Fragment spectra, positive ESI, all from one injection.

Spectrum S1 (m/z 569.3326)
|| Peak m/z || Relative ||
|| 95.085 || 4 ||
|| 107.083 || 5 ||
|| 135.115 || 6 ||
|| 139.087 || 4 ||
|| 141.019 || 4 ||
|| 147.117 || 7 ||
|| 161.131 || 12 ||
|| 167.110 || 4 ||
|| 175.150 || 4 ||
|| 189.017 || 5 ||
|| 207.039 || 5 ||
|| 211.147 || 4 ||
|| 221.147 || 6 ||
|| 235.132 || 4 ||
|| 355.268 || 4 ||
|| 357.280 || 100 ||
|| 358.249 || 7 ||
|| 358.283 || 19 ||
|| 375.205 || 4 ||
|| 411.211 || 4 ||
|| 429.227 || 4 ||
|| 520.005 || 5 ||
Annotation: [M+H]+ of C30H48O10; a weak lead is deoxycholic acid 3-glucuronide, CC(CCC(=O)O)C1CCC2C3CCC4CC(OC5OC(C(=O)O)C(O)C(O)C5O)CCC4(C)C3CC(O)C12C or something close to it. Likely class: Steroids and steroid derivatives. (p = 0.58). RT = 329 s.
Peak formulas, by exact mass: m/z 95.085 C7H11+; m/z 147.117 C11H15+; m/z 357.280 C24H37O2+

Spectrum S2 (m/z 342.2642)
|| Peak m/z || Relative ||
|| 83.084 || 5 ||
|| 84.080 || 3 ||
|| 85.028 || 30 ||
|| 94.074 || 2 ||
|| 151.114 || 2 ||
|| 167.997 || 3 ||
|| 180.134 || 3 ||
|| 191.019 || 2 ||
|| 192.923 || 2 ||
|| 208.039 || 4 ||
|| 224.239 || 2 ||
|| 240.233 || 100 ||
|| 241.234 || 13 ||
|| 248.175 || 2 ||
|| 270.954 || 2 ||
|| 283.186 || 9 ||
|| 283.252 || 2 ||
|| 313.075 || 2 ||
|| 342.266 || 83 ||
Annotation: Composition C19H36NO4+; not identified further. This scan alone may not settle the call. (p = 0.97). RT = 320 s.
Peak formulas, by exact mass: m/z 240.233 C15H30NO+; m/z 342.266 precursor

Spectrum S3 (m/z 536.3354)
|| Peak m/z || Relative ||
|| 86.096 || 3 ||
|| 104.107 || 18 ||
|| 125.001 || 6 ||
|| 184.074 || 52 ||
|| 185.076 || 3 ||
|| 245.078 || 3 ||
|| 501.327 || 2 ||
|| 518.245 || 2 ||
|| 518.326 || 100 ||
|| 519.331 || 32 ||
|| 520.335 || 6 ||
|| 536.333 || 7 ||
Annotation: Likely formula C26H50NO8P ([M+H]+, ion C26H51NO8P+). Likely class: Glycerophospholipids. (p = 0.81). RT = 331 s.
Peak formulas, by exact mass: m/z 104.107 C5H14NO+; m/z 125.001 C2H6O4P+; m/z 184.074 C5H15NO4P+; m/z 518.326 C26H49NO7P+ loss of H2O

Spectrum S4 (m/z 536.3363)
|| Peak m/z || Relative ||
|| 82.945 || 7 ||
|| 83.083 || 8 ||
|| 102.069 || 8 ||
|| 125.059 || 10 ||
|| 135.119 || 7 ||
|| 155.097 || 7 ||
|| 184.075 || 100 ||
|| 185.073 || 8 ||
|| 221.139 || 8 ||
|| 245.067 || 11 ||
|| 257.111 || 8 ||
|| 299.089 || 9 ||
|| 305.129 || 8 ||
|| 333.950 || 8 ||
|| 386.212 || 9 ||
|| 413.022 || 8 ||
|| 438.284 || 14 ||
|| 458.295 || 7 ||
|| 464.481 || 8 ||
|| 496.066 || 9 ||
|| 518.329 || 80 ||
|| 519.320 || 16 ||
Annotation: Composition C26H51NO8P+; not identified further. This scan alone may not settle the call. RT = 325 s

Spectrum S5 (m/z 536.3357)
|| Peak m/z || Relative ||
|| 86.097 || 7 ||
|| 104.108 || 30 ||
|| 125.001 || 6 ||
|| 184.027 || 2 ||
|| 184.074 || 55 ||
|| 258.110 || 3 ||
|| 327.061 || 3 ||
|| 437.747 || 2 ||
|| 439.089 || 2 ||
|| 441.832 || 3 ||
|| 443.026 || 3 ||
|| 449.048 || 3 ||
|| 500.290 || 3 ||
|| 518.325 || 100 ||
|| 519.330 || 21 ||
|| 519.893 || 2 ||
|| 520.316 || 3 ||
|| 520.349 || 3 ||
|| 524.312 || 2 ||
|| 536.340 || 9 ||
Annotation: Likely formula C26H50NO8P ([M+H]+, ion C26H51NO8P+). Likely class: Glycerophospholipids. (p = 0.78). RT = 332 s.
Peak formulas, by exact mass: m/z 86.097 C5H12N+; m/z 104.108 C5H14NO+; m/z 184.074 C5H15NO4P+; m/z 518.325 C26H49NO7P+ loss of H2O; m/z 536.340 precursor

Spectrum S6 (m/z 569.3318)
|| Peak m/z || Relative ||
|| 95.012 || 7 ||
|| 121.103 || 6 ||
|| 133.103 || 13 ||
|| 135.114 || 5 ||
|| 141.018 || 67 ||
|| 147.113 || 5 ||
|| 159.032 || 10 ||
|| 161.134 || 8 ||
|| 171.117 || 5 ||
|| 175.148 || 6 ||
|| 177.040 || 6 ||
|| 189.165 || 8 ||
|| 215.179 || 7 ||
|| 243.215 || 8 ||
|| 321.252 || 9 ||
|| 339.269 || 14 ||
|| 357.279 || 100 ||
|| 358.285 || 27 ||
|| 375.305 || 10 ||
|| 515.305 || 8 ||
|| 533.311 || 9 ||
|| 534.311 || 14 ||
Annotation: Likely formula C30H48O10 ([M+H]+, ion C30H49O10+). Likely class: Steroids and steroid derivatives. (p = 0.86). RT = 332 s.
Ranked candidates for C30H48O10 [M+H]+: deoxycholoyl-24-O-(beta-glucuronate), CC(CCC(=O)OC1OC(C(=O)O)C(O)C(O)C1O)C1CCC2C3CCC4CC(O)CCC4(C)C3CC(O)C12C 6%; chenodeoxycholoyl-24-O-(beta-glucuronate), CC(CCC(=O)OC1OC(C(=O)O)C(O)C(O)C1O)C1CCC2C3C(O)CC4CC(O)CCC4(C)C3CCC12C 5%; something else 89%
Peak formulas, by exact mass: m/z 141.018 C6H5O4+; m/z 171.117 C13H15+; m/z 175.148 C13H19+; m/z 177.040 C6H9O6+; m/z 189.165 C14H21+; m/z 215.179 C16H23+; m/z 339.269 C24H35O+; m/z 357.279 C24H37O2+; m/z 375.305 C28H39+; m/z 533.311 C30H45O8+ loss of 2 H2O

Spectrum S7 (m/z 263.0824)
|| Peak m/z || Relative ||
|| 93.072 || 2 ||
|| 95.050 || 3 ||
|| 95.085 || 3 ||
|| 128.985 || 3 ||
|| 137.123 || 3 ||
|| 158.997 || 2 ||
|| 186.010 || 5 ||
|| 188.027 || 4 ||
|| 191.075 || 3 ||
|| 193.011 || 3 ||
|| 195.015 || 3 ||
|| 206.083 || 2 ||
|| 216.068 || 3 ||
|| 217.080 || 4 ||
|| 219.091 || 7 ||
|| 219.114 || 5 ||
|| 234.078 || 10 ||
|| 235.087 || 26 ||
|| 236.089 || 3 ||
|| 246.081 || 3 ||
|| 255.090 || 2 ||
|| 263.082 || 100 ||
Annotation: Tentative composition C16H11N2O2+. RT = 330 s

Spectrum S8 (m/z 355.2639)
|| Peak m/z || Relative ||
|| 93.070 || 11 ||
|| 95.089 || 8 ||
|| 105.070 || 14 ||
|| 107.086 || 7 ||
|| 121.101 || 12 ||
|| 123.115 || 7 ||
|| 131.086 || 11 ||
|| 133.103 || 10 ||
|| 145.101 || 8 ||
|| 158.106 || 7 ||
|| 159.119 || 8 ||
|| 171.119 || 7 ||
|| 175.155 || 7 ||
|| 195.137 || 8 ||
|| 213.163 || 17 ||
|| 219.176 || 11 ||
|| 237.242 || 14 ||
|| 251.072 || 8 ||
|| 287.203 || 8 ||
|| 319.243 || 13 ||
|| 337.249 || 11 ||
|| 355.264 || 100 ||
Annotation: Composition C24H35O2+; not identified further. RT = 329 s

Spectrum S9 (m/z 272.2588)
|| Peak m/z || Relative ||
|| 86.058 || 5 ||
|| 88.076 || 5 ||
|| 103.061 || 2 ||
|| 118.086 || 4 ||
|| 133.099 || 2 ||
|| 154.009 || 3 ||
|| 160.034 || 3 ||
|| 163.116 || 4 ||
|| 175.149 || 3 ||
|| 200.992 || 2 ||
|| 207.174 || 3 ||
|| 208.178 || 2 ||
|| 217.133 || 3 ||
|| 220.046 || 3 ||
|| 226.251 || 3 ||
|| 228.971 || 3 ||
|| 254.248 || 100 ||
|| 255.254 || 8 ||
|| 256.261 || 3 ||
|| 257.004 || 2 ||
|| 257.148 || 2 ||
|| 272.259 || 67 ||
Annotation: Likely formula C16H33NO2 ([M+H]+, ion C16H34NO2+). This scan alone may not settle the call. (p = 0.72). RT = 332 s.
Peak formulas, by exact mass: m/z 88.076 C4H10NO+; m/z 118.086 C5H12NO2+; m/z 254.248 C16H32NO+ loss of H2O; m/z 272.259 precursor

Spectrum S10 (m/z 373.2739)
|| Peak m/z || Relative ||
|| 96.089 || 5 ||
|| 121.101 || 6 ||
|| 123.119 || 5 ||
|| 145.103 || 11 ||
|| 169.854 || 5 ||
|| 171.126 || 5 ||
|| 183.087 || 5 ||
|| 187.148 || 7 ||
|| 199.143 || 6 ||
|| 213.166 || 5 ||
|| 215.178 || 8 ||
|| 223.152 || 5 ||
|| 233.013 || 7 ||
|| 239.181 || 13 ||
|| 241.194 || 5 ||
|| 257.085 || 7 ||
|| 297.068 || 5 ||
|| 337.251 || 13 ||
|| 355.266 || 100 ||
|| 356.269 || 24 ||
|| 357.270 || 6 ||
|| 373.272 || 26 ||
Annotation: Composition C24H37O3+; not identified further. RT = 324 s

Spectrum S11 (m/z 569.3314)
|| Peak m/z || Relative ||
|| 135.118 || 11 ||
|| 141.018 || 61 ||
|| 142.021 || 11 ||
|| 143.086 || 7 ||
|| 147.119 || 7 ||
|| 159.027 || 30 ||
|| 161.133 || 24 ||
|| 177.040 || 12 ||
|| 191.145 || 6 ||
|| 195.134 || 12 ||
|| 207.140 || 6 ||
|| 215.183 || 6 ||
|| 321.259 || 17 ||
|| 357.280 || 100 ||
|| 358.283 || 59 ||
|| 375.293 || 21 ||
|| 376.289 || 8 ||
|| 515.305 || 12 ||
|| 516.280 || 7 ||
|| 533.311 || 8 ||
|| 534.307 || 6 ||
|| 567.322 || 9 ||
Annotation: [M+H]+ of C30H48O10; a weak lead is CC(CCC(=O)O)C1CCC2C3C(O)CC4CC(OC5OC(C(=O)O)C(O)C(O)C5O)CCC4(C)C3CCC12C or something close to it. Likely class: Steroids and steroid derivatives. (p = 0.58). RT = 333 s.
Peak formulas, by exact mass: m/z 135.118 C10H15+; m/z 141.018 C6H5O4+; m/z 143.086 C11H11+; m/z 161.133 C12H17+; m/z 177.040 C6H9O6+; m/z 357.280 C24H37O2+; m/z 533.311 C30H45O8+ loss of 2 H2O

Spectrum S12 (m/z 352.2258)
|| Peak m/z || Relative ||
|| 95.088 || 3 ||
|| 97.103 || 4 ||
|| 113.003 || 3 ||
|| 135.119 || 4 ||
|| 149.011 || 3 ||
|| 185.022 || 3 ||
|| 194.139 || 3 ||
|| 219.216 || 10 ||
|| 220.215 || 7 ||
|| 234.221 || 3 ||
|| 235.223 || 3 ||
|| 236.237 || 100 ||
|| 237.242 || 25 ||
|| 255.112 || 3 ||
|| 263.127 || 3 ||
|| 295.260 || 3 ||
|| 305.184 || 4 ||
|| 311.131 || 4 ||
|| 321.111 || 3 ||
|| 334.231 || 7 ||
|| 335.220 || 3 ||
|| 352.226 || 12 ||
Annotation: Tentative composition C16H35NO5P+. Some main peaks are unassigned, so the spectrum may be mixed. RT = 331 s

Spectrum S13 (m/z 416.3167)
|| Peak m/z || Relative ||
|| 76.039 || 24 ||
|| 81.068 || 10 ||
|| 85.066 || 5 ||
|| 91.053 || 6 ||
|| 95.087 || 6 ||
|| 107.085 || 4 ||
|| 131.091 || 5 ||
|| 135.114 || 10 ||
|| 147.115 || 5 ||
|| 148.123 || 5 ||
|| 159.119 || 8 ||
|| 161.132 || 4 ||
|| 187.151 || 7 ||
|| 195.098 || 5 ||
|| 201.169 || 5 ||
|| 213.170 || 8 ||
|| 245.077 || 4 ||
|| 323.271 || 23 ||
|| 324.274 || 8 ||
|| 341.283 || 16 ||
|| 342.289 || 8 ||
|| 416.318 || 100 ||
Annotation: [M+H-H2O]+ of C26H43NO4; probably Glycolithocholic acid, CC(CCC(=O)NCC(=O)O)C1CCC2C3CCC4CC(O)CCC4(C)C3CCC12C or a near isomer. RT = 324 s

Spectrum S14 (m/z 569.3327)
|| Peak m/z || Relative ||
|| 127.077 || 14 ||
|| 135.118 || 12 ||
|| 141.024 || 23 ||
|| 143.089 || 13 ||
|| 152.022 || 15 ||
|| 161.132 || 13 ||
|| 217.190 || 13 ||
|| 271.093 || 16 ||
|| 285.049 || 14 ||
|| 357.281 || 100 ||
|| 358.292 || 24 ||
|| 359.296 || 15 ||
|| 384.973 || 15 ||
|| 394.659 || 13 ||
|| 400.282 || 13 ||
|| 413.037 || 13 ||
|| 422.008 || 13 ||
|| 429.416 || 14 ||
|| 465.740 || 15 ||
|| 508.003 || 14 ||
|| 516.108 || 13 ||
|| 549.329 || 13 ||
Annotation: Composition C30H49O10+; not identified further. Some main peaks are unassigned, so the spectrum may be mixed. RT = 335 s

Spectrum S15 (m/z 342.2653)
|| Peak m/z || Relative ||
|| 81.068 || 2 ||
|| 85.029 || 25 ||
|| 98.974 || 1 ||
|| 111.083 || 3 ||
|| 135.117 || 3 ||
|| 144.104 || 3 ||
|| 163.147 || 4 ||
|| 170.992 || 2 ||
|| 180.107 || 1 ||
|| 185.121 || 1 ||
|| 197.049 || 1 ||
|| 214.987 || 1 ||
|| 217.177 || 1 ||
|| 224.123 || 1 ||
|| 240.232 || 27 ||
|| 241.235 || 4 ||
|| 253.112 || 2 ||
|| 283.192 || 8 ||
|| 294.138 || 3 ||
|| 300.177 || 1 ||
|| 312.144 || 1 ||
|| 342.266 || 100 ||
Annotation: Tentative composition C19H36NO4+. Likely class: Fatty Acyls. (p = 0.85). RT = 322 s.
Peak formulas, by exact mass: m/z 85.029 C4H5O2+; m/z 135.117 C10H15+; m/z 240.232 C15H30NO+; m/z 283.192 C16H27O4+ loss of C3H9N; m/z 342.266 precursor

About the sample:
Organism: Homo sapiens
MS platform: maXis 4G
Preparation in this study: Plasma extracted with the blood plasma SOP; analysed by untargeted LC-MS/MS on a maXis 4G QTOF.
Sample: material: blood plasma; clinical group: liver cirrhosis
Dataset: Nobel twin study blood plasma
